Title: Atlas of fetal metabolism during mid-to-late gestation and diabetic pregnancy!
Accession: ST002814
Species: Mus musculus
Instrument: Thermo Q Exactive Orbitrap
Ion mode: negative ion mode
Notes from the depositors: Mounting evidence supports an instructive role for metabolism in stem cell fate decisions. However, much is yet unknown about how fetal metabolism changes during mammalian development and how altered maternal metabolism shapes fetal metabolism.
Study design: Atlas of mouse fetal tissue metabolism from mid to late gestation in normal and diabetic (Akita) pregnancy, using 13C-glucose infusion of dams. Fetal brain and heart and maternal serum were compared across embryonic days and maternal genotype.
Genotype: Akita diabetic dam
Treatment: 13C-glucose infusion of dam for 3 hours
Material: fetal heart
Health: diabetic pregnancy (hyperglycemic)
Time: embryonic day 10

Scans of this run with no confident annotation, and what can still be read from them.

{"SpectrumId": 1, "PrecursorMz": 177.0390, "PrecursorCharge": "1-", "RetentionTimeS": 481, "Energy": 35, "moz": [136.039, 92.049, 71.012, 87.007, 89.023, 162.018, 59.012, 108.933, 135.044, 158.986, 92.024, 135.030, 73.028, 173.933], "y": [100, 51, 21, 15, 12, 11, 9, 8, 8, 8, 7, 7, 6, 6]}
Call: Best ion formula, uncertain: C6H9O6-. A better scan would help confirm this. The spectrum may be mixed.

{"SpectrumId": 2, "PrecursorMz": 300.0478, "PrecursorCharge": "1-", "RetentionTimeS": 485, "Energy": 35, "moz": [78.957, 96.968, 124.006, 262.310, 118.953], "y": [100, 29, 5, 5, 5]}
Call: The ion is C8H15NO9P-. A better scan would help confirm this. Much of the strong signal is not assigned to this ion.

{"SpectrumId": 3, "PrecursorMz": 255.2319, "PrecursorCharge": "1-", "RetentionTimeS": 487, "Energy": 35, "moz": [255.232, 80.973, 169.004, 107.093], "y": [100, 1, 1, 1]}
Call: Best ion formula, uncertain: C16H31O2-.

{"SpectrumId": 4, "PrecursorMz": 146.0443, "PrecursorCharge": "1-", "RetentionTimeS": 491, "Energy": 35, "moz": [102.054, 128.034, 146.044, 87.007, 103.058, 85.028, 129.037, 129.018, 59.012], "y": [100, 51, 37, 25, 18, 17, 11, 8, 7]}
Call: Mass differences fit H2O to 128.034, CO2 to 102.054. Formula: undetermined. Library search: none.

{"SpectrumId": 5, "PrecursorMz": 346.0544, "PrecursorCharge": "1-", "RetentionTimeS": 491, "Energy": 35, "moz": [78.957, 174.039, 132.029, 87.007, 96.968, 80.973, 134.045, 134.035, 135.039, 88.039, 200.121, 135.944, 114.018, 101.022], "y": [100, 54, 37, 36, 36, 29, 21, 20, 19, 18, 12, 12, 12, 11], "ion": ["", "C4H6N4O4-•", "", "", "", "", "C4H8NO4-", "C6H4N3O-", "", "", "", "", "", ""]}
Call: The ion is C10H13N5O7P-. A better scan would help confirm this. Estimated probability 0.97.

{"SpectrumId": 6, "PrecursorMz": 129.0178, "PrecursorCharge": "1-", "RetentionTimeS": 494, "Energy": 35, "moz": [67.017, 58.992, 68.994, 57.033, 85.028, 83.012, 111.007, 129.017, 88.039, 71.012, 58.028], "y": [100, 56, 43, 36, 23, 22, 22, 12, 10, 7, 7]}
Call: Mass differences fit H2O to 111.007, CO2 to 85.028, CH2O2 to 83.012. Formula: undetermined. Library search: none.

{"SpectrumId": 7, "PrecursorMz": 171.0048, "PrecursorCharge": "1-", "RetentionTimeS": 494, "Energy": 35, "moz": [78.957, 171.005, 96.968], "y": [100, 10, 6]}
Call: Likely formula C3H9O6P ([M-H]-, ion C3H8O6P-). Much of the strong signal is not assigned to this ion.

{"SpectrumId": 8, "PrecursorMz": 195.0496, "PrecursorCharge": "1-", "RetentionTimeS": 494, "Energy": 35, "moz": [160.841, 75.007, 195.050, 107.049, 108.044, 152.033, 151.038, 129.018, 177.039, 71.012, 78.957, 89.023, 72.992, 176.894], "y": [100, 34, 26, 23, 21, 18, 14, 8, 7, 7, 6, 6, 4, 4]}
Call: The ion is C6H11O7-. A better scan would help confirm this. Much of the strong signal is not assigned to this ion.

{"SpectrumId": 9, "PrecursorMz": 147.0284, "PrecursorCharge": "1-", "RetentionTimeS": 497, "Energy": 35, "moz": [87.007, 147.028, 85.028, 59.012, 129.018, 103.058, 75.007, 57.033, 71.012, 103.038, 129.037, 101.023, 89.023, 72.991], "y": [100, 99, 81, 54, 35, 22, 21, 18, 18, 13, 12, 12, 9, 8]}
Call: Mass differences fit H2O to 129.018, CO2 to 103.038, CH2O2 to 101.023, C2H4O2 to 87.007. Formula: undetermined. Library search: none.

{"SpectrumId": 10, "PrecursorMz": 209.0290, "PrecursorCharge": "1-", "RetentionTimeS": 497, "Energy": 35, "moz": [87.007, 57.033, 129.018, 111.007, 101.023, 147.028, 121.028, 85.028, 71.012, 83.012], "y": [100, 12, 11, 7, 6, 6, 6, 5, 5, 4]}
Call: Best ion formula, uncertain: C6H9O8-. This ion alone may not settle the call. Much of the strong signal is not assigned to this ion.

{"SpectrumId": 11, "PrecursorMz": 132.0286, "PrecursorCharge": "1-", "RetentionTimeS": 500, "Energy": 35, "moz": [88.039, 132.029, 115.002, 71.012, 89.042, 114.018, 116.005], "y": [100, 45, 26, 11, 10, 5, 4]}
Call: Mass differences fit NH3 to 115.002, CO2 to 88.039. Formula: undetermined. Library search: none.

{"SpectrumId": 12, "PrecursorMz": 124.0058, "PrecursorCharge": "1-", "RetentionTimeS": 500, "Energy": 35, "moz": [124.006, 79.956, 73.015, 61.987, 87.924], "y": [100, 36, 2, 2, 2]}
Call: Reads as inorganic or metal-containing ion. Estimated probability 0.65.

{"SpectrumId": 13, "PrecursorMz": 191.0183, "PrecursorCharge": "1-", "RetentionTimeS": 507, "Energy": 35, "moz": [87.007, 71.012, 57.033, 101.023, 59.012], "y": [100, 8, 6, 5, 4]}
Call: Likely formula C6H8O7 ([M-H]-, ion C6H7O7-). Much of the strong signal is not assigned to this ion.

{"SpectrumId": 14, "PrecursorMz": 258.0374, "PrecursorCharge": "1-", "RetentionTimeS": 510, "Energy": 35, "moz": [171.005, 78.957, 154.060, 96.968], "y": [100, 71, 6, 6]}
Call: Best ion formula, uncertain: C6H13NO8P-. A better scan would help confirm this.

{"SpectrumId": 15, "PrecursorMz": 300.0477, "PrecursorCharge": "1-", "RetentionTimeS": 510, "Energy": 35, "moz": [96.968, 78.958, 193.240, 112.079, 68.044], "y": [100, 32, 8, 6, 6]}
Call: Likely formula C8H16NO9P ([M-H]-, ion C8H15NO9P-). Much of the strong signal is not assigned to this ion.
